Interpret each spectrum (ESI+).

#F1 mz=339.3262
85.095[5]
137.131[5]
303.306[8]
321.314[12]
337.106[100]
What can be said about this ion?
Composition C22H43O2+; not identified further. A better scan would help confirm this. Much of the strong signal is not assigned to this ion. Retention time: 324 s.

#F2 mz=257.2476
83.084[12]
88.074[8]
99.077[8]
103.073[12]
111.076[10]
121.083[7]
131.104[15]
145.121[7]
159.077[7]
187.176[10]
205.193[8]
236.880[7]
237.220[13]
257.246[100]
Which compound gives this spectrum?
Best ion formula, uncertain: C16H33O2+. Retention time: 326 s.

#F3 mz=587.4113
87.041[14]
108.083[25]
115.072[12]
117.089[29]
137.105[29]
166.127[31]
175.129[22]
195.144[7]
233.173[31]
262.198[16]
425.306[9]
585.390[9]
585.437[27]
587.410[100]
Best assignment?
Best ion formula, uncertain: C30H60NaO9+. A better scan would help confirm this. Retention time: 326 s.

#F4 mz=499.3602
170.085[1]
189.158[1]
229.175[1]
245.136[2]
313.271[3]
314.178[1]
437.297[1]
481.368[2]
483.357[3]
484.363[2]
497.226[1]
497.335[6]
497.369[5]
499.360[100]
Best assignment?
Unassigned. Retention time: 327 s.

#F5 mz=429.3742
121.098[7]
177.129[6]
191.138[6]
271.205[9] C19H27O+
303.233[6] C20H31O2+
341.288[7]
393.352[28] C29H45+
394.343[6]
409.347[6]
411.361[50] C29H47O+
412.362[7]
413.369[7]
427.344[41]
429.371[100] C29H49O2+ (precursor)
Annotation?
Best ion formula, uncertain: C29H49O2+. Retention time: 328 s.

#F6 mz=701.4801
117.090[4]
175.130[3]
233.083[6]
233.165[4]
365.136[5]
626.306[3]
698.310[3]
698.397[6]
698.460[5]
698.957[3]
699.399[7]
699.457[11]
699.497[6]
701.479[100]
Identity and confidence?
Best ion formula, uncertain: C36H70NaO11+. A better scan would help confirm this. Retention time: 328 s.

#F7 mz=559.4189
127.109[1]
207.105[3]
207.134[7]
249.143[2]
251.125[2]
266.147[2]
267.155[2]
298.136[2]
313.275[2] C19H37O3+
483.374[2]
539.379[1]
556.387[1]
557.386[4]
559.419[100] C29H60NaO8+ (precursor)
What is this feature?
C29H60NaO8+; most likely C29H60O8 as [M+Na]+. No structure assigned. Another ion of the same compound would help confirm this. Retention time: 329 s.

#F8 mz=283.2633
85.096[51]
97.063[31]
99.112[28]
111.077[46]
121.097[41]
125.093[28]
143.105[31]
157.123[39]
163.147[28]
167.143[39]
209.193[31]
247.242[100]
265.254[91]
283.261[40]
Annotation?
Composition C18H35O2+; not identified further. Much of the strong signal is not assigned to this ion. Retention time: 330 s.

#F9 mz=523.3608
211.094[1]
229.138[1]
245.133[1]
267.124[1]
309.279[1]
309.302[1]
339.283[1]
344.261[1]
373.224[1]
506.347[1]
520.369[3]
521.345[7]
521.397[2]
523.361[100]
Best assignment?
Best ion formula, uncertain: C28H52NaO7+. A better scan would help confirm this. Retention time: 330 s.

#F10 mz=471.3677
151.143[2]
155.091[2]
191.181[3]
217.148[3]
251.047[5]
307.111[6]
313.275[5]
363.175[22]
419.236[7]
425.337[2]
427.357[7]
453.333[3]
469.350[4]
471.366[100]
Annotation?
Composition C25H52NaO6+; not identified further. Another ion of the same compound would help confirm this. Retention time: 331 s.

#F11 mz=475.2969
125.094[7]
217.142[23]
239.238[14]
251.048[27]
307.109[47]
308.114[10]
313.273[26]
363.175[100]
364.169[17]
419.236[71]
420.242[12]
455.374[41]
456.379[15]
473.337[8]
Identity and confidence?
Best ion formula, uncertain: C28H44O4P+. Retention time: 332 s.

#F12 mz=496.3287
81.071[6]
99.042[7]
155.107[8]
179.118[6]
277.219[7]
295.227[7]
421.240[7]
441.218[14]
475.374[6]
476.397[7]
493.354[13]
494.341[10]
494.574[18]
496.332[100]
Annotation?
Fragments with one fitting formula: 155.107 C9H15O2+, 81.071 C6H9+. Retention time: 332 s.

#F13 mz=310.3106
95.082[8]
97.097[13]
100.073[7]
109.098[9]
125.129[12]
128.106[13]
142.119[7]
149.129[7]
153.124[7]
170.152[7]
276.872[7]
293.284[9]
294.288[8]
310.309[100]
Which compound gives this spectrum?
Tentatively the lipid FA 20:1 amide (C20H39NO, [M+H]+). Retention time: 333 s.

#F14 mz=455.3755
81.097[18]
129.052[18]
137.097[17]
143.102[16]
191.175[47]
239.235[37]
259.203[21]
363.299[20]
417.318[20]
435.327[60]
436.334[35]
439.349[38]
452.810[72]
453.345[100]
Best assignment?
Fragments with one fitting formula: 137.097 C9H13O+. Retention time: 333 s.

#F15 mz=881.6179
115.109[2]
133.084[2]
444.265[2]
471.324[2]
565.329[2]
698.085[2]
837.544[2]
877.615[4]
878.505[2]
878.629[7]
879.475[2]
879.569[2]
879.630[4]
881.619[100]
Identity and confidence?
Best ion formula, uncertain: C44H90NaO15+. Another ion of the same compound would help confirm this. Retention time: 334 s.

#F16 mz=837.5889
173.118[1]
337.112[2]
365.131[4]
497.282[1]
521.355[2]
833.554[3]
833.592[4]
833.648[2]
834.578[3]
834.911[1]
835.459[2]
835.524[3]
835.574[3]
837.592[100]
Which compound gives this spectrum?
Best ion formula, uncertain: C42H86NaO14+. Another ion of the same compound would help confirm this. Retention time: 334 s.

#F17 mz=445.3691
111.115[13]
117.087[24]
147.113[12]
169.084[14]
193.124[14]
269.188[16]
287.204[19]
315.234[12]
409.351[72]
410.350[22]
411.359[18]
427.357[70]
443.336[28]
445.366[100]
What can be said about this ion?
Best ion formula, uncertain: C29H49O3+. Retention time: 335 s.

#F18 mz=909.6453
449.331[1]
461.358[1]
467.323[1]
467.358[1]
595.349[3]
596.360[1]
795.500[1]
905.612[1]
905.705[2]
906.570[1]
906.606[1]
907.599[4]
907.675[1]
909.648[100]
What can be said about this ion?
Best ion formula, uncertain: C46H94NaO15+. Another ion of the same compound would help confirm this. Retention time: 335 s.

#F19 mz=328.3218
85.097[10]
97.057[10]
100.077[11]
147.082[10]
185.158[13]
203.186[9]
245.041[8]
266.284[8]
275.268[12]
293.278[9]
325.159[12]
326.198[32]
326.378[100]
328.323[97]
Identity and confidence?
Best ion formula, uncertain: C20H42NO2+. Much of the strong signal is not assigned to this ion. Retention time: 335 s.

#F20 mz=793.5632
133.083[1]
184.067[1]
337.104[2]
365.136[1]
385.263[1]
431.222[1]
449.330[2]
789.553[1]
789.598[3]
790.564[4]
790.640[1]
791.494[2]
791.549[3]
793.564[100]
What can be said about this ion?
Best ion formula, uncertain: C44H83NaO8P+. Another ion of the same compound would help confirm this. Retention time: 335 s.

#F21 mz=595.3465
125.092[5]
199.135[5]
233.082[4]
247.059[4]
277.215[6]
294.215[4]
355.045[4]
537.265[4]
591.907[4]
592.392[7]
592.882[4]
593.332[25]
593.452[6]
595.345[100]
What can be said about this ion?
Best ion formula, uncertain: C30H52NaO10+. Another ion of the same compound would help confirm this. Retention time: 336 s.

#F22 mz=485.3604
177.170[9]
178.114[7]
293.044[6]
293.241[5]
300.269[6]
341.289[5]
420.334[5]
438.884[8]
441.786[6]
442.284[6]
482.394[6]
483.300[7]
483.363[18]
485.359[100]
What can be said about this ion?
Best ion formula, uncertain: C29H50NaO4+. Another ion of the same compound would help confirm this. Retention time: 337 s.

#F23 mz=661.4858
81.027[4]
117.088[5]
157.101[4] C12H13+
175.128[3]
186.123[13]
215.143[6] C15H19O+
233.175[3] C12H25O4+
244.165[5]
273.186[3] C18H25O2+
389.255[5]
447.293[4] C21H44NaO8+
505.335[3] C24H50NaO9+
563.374[2] C27H56NaO10+
661.486[100] C34H70NaO10+ (precursor)
Annotation?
C34H70NaO10+; most likely C34H70O10 as [M+Na]+. No structure assigned. Another ion of the same compound would help confirm this. Retention time: 338 s.

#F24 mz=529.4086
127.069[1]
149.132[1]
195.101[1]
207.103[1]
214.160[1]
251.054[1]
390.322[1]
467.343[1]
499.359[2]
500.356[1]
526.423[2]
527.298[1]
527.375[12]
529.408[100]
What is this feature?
Composition C28H58NaO7+; not identified further. Another ion of the same compound would help confirm this. Retention time: 341 s.

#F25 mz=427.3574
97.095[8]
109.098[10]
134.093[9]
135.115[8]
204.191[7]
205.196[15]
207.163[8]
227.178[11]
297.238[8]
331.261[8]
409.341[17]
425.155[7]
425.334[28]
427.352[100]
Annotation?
Best ion formula, uncertain: C29H47O2+. Retention time: 342 s.

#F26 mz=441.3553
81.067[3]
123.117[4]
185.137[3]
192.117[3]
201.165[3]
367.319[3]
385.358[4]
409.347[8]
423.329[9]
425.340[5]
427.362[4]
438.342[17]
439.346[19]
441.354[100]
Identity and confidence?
Fragments with one fitting formula: 123.117 C9H15+. Retention time: 343 s.

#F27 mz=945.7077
115.108[59]
117.087[15]
173.153[100] C10H21O2+
174.155[19]
175.134[13]
231.194[46] C13H27O3+
233.175[12] C12H25O4+
290.245[13]
347.281[13] C19H39O5+
459.320[14] C32H43O2+
481.367[11]
505.343[29] C37H45O+
943.633[11]
945.710[20] C49H101O16+ (precursor)
Identity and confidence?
Best ion formula, uncertain: C49H101O16+. Retention time: 343 s.
Possible structures for C49H100O16 [M+H]+ (probability): CCCCOC(C)COC(C)COC(C)COC(C)COC(C)COC(C)COC(C)COC(C)COC(C)COC(C)COC(C)COC(C)COC(C)COC(C)COC(C)CO (11%) | CCCCOCC(C)OCC(C)OCC(C)OCC(C)OCC(C)OCC(C)OCC(C)OCC(C)OCC(C)OCC(C)OCC(C)OCC(C)OCC(C)OCC(C)OCC(C)O (in silico) (7%) | CC(C)COC(C)COC(C)COC(C)COC(C)COC(C)COC(C)COC(C)COC(C)COC(C)COC(C)COC(C)COC(C)COC(C)COC(C)COC(C)CO (6%) | something else (76%)

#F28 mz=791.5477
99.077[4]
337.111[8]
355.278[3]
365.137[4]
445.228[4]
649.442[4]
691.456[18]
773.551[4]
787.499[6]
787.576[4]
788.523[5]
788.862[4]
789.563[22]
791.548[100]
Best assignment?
Best ion formula, uncertain: C44H81NaO8P+. Another ion of the same compound would help confirm this. Retention time: 344 s.

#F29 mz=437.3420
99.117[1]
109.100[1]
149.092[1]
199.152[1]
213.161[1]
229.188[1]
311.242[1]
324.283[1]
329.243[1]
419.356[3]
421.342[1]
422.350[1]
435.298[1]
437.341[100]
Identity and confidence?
Best ion formula, uncertain: C30H45O2+. A better scan would help confirm this. Retention time: 344 s.

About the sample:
Source: Homo sapiens
Acquired on: maXis
Run details: clinical group: healthy; material: skin
Data set: DrugMetabolism
Keywords: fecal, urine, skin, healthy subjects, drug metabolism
